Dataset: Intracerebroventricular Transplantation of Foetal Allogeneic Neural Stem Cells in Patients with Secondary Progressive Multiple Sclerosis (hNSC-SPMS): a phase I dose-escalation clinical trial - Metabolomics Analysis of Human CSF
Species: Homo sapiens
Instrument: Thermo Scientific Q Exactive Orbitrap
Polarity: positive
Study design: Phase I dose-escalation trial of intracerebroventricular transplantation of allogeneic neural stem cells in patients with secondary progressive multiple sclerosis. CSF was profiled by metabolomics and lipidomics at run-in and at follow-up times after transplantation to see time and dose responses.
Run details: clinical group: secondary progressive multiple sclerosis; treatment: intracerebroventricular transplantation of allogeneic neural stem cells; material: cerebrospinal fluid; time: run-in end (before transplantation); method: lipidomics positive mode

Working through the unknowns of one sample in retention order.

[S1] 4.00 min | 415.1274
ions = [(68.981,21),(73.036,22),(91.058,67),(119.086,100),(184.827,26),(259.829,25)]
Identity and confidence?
Reads as siloxane background ion. A better scan would help confirm this. Confidence 0.93. The spectrum may be mixed.

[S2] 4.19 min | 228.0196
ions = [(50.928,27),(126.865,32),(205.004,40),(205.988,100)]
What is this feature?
Reads as inorganic or metal-containing ion. Confidence 0.65. The spectrum may be mixed.

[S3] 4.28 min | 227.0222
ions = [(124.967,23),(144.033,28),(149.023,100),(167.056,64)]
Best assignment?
Reads as siloxane background ion. A better scan would help confirm this. Confidence 0.93. The spectrum may be mixed.

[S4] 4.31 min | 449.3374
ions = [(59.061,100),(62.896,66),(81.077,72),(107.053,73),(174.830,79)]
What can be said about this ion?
Tentative composition C26H45N2O4+. Some main peaks are unassigned, so the spectrum may be mixed. The spectrum may be mixed.

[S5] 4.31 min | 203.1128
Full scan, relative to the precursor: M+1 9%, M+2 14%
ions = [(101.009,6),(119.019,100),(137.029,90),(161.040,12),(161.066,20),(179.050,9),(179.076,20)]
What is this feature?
Probably not a sample metabolite as such: magnesium adduct ion, MgC8H19O4+. Confidence 0.80.

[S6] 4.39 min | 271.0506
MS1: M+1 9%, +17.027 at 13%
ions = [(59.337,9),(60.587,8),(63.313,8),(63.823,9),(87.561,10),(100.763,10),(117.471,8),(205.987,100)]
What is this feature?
Reads as inorganic or metal-containing ion. A better scan would help confirm this. Confidence 0.78.

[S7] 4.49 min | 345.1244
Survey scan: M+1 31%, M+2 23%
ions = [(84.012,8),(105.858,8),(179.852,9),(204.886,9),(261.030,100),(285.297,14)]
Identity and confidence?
Formula candidates: C18H18FN2O4+ 0.13.

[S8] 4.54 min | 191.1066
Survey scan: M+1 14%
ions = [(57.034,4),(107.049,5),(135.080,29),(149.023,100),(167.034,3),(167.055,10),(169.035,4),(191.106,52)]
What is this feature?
The ion is C12H15O2+. Another ion of the same compound would help confirm this. Some main peaks are unassigned, so the spectrum may be mixed.
